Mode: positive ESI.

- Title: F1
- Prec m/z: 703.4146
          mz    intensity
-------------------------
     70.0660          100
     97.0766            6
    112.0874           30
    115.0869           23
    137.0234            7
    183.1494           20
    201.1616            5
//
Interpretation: By mass alone: 115.0869 C5H11N2O+, 112.0874 C5H10N3+, 97.0766 C5H9N2+, 70.0660 C4H8N+. Possible markers: 70.0660 (proline immonium). No formula scored well. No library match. Elutes at 702 s.

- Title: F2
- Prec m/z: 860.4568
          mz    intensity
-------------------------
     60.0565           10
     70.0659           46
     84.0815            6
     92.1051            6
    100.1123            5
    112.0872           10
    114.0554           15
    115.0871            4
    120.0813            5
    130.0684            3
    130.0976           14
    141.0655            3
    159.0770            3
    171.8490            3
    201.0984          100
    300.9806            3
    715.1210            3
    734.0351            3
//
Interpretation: By mass alone: 130.0976 C5H12N3O+, 114.0554 C5H8NO2+, 112.0872 C5H10N3+, 100.1123 C6H14N+, 84.0815 C5H10N+, 70.0659 C4H8N+. Possible markers: 70.0659 (proline immonium). No formula scored well. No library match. Elutes at 722 s.

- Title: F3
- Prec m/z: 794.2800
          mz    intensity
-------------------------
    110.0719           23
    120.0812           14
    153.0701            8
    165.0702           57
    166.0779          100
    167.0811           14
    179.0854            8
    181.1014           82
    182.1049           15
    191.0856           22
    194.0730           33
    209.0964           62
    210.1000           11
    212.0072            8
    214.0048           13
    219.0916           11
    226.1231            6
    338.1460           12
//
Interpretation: By mass alone: 120.0812 C8H10N+, 110.0719 C5H8N3+. Possible markers: 110.0719 (histidine immonium). No formula scored well. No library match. Elutes at 700 s.

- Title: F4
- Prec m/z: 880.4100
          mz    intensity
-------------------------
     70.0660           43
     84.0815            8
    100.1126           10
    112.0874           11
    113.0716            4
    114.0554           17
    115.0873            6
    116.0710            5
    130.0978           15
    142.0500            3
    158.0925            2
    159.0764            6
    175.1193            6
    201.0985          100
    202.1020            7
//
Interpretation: By mass alone: 159.0764 C6H11N2O3+, 130.0978 C5H12N3O+, 115.0873 C5H11N2O+, 114.0554 C5H8NO2+, 112.0874 C5H10N3+, 100.1126 C6H14N+, 84.0815 C5H10N+, 70.0660 C4H8N+. Possible markers: 70.0660 (proline immonium). No formula scored well. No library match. Elutes at 725 s.

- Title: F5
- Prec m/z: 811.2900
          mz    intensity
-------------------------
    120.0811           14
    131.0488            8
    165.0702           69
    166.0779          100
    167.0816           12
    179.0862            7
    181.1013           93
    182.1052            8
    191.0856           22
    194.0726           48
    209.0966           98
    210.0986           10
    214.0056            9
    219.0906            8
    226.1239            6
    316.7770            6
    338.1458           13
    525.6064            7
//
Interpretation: By mass alone: 120.0811 C8H10N+. No formula scored well. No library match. Elutes at 703 s.

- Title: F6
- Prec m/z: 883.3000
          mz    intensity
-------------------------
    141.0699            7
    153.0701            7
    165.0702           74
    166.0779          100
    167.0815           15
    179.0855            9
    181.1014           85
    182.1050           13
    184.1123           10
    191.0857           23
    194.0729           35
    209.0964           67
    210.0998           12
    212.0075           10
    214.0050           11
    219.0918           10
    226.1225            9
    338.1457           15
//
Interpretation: By mass alone: 141.0699 C11H9+. No formula scored well. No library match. Elutes at 695 s.

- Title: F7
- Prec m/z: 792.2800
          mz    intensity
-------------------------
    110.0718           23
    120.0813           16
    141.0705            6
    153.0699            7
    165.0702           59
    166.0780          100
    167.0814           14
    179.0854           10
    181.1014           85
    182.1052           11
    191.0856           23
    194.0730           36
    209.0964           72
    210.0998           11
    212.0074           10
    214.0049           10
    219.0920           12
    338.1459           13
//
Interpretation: By mass alone: 141.0705 C11H9+, 120.0813 C8H10N+, 110.0718 C5H8N3+. Possible markers: 120.0813 (phenylalanine immonium), 110.0718 (histidine immonium). No formula scored well. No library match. Elutes at 698 s.

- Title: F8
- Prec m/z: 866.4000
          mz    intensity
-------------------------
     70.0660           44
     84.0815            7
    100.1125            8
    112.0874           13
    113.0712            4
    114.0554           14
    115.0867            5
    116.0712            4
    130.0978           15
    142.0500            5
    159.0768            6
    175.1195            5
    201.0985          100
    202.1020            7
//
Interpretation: By mass alone: 159.0768 C6H11N2O3+, 130.0978 C5H12N3O+, 115.0867 C5H11N2O+, 114.0554 C5H8NO2+, 112.0874 C5H10N3+, 100.1125 C6H14N+, 84.0815 C5H10N+, 70.0660 C4H8N+. Possible markers: 70.0660 (proline immonium). No formula scored well. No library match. Elutes at 724 s.

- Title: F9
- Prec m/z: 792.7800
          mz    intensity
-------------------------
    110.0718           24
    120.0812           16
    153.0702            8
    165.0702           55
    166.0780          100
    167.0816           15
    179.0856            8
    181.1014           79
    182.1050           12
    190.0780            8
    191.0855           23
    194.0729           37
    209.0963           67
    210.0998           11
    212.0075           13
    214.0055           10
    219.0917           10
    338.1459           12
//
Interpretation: By mass alone: 120.0812 C8H10N+, 110.0718 C5H8N3+. Possible markers: 120.0812 (phenylalanine immonium), 110.0718 (histidine immonium). No formula scored well. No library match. Elutes at 702 s.

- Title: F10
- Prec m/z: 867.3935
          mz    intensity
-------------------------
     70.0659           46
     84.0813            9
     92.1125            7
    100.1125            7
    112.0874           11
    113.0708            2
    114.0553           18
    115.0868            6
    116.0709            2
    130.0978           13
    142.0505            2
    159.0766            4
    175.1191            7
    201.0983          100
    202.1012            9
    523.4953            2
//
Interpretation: By mass alone: 130.0978 C5H12N3O+, 115.0868 C5H11N2O+, 114.0553 C5H8NO2+, 112.0874 C5H10N3+, 100.1125 C6H14N+, 84.0813 C5H10N+, 70.0659 C4H8N+. Possible markers: 70.0659 (proline immonium). No formula scored well. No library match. Elutes at 721 s.

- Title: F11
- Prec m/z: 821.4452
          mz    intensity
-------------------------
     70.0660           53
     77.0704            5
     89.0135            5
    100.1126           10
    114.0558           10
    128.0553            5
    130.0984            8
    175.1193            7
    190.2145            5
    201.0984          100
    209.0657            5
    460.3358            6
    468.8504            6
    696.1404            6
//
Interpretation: By mass alone: 114.0558 C5H8NO2+, 100.1126 C6H14N+, 70.0660 C4H8N+. Possible markers: 70.0660 (proline immonium). No formula scored well. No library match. Elutes at 717 s.

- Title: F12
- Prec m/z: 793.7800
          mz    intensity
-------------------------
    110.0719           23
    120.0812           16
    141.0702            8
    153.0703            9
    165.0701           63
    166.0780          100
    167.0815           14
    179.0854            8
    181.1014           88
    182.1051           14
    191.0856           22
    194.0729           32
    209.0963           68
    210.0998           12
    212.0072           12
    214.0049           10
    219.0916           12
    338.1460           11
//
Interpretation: By mass alone: 141.0702 C11H9+, 120.0812 C8H10N+, 110.0719 C5H8N3+. Possible markers: 120.0812 (phenylalanine immonium), 110.0719 (histidine immonium). No formula scored well. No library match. Elutes at 701 s.

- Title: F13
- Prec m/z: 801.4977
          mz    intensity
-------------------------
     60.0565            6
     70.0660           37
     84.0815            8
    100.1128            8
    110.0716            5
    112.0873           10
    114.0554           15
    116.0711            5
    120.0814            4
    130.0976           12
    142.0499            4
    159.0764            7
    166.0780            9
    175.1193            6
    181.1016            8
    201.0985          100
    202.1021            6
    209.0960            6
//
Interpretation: By mass alone: 159.0764 C6H11N2O3+, 130.0976 C5H12N3O+, 114.0554 C5H8NO2+, 112.0873 C5H10N3+, 100.1128 C6H14N+, 84.0815 C5H10N+, 70.0660 C4H8N+. Possible markers: 70.0660 (proline immonium). No formula scored well. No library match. Elutes at 700 s.

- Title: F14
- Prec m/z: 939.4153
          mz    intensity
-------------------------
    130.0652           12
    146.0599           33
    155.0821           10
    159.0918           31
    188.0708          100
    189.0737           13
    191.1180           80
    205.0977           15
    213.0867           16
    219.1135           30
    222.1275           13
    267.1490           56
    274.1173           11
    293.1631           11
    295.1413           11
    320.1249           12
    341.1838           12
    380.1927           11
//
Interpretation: By mass alone: 159.0918 C10H11N2+, 155.0821 C7H11N2O2+, 130.0652 C9H8N+. Possible markers: 159.0918 (tryptophan immonium). No formula scored well. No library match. Elutes at 723 s.

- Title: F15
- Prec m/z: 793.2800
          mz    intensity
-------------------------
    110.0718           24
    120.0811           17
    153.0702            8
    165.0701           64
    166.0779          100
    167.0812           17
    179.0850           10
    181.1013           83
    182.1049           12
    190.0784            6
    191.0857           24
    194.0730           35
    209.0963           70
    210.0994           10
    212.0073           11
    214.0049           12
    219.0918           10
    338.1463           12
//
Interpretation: By mass alone: 120.0811 C8H10N+, 110.0718 C5H8N3+. Possible markers: 120.0811 (phenylalanine immonium), 110.0718 (histidine immonium). No formula scored well. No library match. Elutes at 701 s.

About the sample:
Source: Theonella swinhoei
Instrument: Q Exactive
Preparation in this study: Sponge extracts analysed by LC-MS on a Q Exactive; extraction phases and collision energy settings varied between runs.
Project: Theonella swinhoei (white chemotype)
Repository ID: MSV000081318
